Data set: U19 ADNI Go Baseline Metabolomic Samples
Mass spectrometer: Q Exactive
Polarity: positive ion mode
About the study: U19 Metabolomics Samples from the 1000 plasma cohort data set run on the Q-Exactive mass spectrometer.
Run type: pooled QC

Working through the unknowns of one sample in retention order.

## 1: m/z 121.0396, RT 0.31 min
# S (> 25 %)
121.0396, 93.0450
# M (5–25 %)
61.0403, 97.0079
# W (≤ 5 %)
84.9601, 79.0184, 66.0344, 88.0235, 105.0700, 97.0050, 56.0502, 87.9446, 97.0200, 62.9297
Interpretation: Tentatively Urocanic acid, O=C(O)C=Cc1cnc[nH]1 (C6H6N2O2, [M+H-H2O]+).
Possible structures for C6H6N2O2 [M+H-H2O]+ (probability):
Urocanic acid, O=C(O)C=Cc1cnc[nH]1, p=0.63
something else, p=0.37
Fragment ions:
m/z 66.0344 C4H4N+
m/z 79.0184 C5H3O+
m/z 93.0450 C5H5N2+
m/z 121.0396 C6H5N2O+ precursor

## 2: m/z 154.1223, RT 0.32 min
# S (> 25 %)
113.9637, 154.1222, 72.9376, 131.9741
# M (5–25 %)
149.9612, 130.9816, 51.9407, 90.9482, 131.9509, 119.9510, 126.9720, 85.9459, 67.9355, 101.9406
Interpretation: The ion is C9H16NO+. Possibly formed in the source. Much of the strong signal is not assigned to this ion.

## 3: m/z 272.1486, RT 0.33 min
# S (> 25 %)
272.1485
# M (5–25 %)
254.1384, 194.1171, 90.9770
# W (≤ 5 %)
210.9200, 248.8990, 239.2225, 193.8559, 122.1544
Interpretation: Ion formula probably C13H22NO5+. A better scan would help confirm this.
Fragment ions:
m/z 194.1171 C11H16NO2+
m/z 254.1384 C13H20NO4+
m/z 272.1485 C13H22NO5+ precursor

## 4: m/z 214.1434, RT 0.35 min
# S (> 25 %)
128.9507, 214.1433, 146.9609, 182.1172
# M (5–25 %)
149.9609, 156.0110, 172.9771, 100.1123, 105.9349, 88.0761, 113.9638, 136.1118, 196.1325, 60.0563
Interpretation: Ion formula probably C11H20NO3+. Much of the strong signal is not assigned to this ion.

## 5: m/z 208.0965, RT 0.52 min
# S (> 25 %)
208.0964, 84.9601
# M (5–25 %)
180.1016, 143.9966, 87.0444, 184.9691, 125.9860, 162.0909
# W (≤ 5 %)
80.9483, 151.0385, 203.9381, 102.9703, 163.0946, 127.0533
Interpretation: Ion formula probably C11H14NO3+. A better scan would help confirm this.

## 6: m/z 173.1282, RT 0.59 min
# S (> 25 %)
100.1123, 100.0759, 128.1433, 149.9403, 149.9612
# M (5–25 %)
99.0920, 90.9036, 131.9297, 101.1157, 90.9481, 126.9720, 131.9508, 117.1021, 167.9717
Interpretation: Likely formula C8H16N2O2 ([M+H]+, ion C8H17N2O2+). Much of the strong signal is not assigned to this ion.

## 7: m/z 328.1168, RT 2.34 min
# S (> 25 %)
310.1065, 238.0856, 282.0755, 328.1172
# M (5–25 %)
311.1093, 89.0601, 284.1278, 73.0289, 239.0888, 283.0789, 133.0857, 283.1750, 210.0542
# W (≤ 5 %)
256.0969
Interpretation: Likely formula C18H17NO5 ([M+H]+, ion C18H18NO5+).
Fragment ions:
m/z 73.0289 C3H5O2+
m/z 210.0542 C13H8NO2+
m/z 238.0856 C15H12NO2+
m/z 256.0969 C15H14NO3+
m/z 282.0755 C16H12NO4+
m/z 284.1278 C17H18NO3+
m/z 328.1172 C18H18NO5+ precursor

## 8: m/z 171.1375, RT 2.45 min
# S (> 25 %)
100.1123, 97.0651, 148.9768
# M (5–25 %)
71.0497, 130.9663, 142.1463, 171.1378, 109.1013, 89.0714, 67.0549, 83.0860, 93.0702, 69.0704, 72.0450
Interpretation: Likely formula C10H18O2 ([M+H]+, ion C10H19O2+). Much of the strong signal is not assigned to this ion.

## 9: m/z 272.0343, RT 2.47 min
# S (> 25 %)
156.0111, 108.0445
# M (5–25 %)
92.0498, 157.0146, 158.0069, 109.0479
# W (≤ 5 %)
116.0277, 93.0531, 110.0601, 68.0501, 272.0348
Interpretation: Ion formula probably C12H11NNaO3S+.
Possible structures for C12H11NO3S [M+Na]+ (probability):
phenyl 4-aminobenzenesulfonate, Nc1ccc(S(=O)(=O)Oc2ccccc2)cc1, p=0.42
something else, p=0.58
Fragment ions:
m/z 92.0498 C6H6N+
m/z 108.0445 C6H6NO+
m/z 110.0601 C6H8NO+
m/z 156.0111 C6H6NO2S+
m/z 272.0348 C12H11NNaO3S+ precursor

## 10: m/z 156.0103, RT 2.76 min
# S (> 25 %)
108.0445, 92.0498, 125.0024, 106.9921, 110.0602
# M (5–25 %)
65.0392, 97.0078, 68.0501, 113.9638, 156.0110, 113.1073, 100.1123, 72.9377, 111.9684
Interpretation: Losses from the precursor: C3H6 to 113.9638. Fragments with one fitting formula: 108.0445 C6H6NO+, 92.0498 C6H6N+. No formula scored well. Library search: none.

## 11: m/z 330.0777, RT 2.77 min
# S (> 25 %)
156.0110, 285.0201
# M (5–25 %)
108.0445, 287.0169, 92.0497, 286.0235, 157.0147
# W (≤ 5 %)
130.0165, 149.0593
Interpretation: Losses from the precursor: C2H7N to 285.0201. Fragments with one fitting formula: 108.0445 C6H6NO+, 92.0497 C6H6N+. No formula scored well. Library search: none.

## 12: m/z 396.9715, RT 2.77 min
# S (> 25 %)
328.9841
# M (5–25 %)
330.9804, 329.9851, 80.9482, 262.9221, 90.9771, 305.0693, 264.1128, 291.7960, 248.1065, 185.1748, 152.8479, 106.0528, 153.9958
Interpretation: Reads as inorganic or metal-containing ion.

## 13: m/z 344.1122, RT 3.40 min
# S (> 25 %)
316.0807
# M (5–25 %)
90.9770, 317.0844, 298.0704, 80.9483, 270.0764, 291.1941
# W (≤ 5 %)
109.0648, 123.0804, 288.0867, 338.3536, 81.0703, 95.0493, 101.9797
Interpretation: Ion formula probably C18H18NO6+. This ion alone may not settle the call.
Fragment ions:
m/z 109.0648 C7H9O+
m/z 270.0764 C15H12NO4+
m/z 298.0704 C16H12NO5+
m/z 316.0807 C16H14NO6+

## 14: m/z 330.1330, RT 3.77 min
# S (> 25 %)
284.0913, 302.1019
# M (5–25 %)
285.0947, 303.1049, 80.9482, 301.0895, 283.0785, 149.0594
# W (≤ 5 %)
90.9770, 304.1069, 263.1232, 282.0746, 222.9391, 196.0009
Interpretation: Likely formula C18H19NO5 ([M+H]+, ion C18H20NO5+). A better scan would help confirm this.
Fragment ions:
m/z 149.0594 C9H9O2+
m/z 284.0913 C16H14NO4+
m/z 302.1019 C16H16NO5+

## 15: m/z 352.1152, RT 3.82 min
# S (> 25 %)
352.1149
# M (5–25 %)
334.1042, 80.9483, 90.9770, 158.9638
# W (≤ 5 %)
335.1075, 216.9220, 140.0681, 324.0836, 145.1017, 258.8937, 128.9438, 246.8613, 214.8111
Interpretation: Ion formula probably C18H19NNaO5+. This ion alone may not settle the call.

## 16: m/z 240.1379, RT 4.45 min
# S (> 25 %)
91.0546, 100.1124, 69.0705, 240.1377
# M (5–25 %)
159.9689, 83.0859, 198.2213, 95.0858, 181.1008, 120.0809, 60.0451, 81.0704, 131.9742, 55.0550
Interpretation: Likely formula C16H17NO ([M+H]+, ion C16H18NO+).
Possible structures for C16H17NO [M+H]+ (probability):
N,N-dibenzylacetamide, CC(=O)N(Cc1ccccc1)Cc1ccccc1, p=0.34
something else, p=0.66
Fragment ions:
m/z 55.0550 C4H7+
m/z 60.0451 C2H6NO+
m/z 69.0705 C5H9+
m/z 81.0704 C6H9+
m/z 83.0859 C6H11+
m/z 91.0546 C7H7+
m/z 95.0858 C7H11+
m/z 120.0809 C8H10N+
m/z 181.1008 C14H13+
m/z 240.1377 C16H18NO+ precursor

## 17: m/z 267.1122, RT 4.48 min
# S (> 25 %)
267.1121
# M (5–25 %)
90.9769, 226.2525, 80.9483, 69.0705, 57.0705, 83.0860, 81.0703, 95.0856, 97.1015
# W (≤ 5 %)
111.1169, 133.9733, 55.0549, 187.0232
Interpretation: Fragments with one fitting formula: 111.1169 C8H15+, 97.1015 C7H13+, 95.0856 C7H11+, 83.0860 C6H11+, 81.0703 C6H9+. No formula scored well. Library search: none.

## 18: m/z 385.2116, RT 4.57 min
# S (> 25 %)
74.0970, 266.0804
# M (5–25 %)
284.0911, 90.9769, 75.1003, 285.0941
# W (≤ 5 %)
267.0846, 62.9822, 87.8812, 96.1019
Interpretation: Ion formula probably C22H29N2O4+.
Fragment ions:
m/z 74.0970 C4H12N+
m/z 284.0911 C16H14NO4+

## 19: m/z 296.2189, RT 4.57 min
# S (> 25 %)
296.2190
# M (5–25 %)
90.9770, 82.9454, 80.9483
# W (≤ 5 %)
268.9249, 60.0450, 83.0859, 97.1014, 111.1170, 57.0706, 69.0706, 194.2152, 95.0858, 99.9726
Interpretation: Fragments with one fitting formula: 111.1170 C8H15+, 97.1014 C7H13+, 95.0858 C7H11+, 83.0859 C6H11+. No formula scored well. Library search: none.

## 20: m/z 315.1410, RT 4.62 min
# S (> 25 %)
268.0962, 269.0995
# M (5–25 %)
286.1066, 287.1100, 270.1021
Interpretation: Tentatively Coumarin 314, CCOC(=O)c1cc2cc3c4c(c2oc1=O)CCCN4CCC3 (C18H19NO4, [M+H]+). What was isolated is the M+1 isotope of that ion.

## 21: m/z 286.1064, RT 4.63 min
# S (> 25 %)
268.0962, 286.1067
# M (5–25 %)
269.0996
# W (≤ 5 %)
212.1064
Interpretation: [M+H]+ of C16H15NO4, probably Coumarin 343, O=C(O)c1cc2cc3c4c(c2oc1=O)CCCN4CCC3.
Possible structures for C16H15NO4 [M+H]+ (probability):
Coumarin 343, O=C(O)c1cc2cc3c4c(c2oc1=O)CCCN4CCC3, p=0.75
something else, p=0.25
Fragment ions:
m/z 268.0962 C16H14NO3+
m/z 286.1067 C16H16NO4+ precursor

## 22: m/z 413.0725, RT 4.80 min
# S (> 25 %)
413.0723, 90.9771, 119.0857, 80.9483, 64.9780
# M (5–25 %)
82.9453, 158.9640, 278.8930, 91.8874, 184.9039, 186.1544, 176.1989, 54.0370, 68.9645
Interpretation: Reads as inorganic or metal-containing ion.

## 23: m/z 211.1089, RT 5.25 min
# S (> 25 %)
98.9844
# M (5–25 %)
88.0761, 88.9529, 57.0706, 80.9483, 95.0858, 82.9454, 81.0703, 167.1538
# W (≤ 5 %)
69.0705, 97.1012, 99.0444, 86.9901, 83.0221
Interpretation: Tentatively Di-n-butyl phosphate, CCCCOP(=O)(O)OCCCC (C8H19O4P, [M+H]+).
Possible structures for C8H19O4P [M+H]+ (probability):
Di-n-butyl phosphate, CCCCOP(=O)(O)OCCCC, p=0.60
Octyl dihydrogen phosphate, CCCCCCCCOP(=O)(O)O, p=0.03
something else, p=0.37
Fragment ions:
m/z 57.0706 C4H9+
m/z 69.0705 C5H9+
m/z 81.0703 C6H9+
m/z 95.0858 C7H11+
m/z 97.1012 C7H13+
m/z 98.9844 H4O4P+

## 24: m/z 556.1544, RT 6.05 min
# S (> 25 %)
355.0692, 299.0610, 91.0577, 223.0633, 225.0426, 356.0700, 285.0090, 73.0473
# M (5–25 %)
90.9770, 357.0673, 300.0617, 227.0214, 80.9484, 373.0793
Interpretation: Reads as siloxane background ion.

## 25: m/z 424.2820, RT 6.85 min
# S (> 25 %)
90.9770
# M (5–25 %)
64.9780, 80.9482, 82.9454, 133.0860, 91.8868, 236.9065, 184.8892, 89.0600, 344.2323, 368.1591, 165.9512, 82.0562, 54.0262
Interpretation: Fragments with one fitting formula: 133.0860 C6H13O3+, 89.0600 C4H9O2+. No formula scored well. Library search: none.

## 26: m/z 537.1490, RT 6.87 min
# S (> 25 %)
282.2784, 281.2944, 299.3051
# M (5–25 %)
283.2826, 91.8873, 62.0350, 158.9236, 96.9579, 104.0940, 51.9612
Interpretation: Reads as siloxane background ion. A better scan would help confirm this.

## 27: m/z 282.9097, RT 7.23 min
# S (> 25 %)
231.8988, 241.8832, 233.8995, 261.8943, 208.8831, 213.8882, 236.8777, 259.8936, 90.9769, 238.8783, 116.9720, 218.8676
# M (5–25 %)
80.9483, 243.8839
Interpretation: Reads as inorganic or metal-containing ion.

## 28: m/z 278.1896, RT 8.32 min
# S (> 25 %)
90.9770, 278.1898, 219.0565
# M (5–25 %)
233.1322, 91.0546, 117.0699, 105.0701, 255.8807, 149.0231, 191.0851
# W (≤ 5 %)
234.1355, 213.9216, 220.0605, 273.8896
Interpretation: The ion is C20H24N+. A better scan would help confirm this.
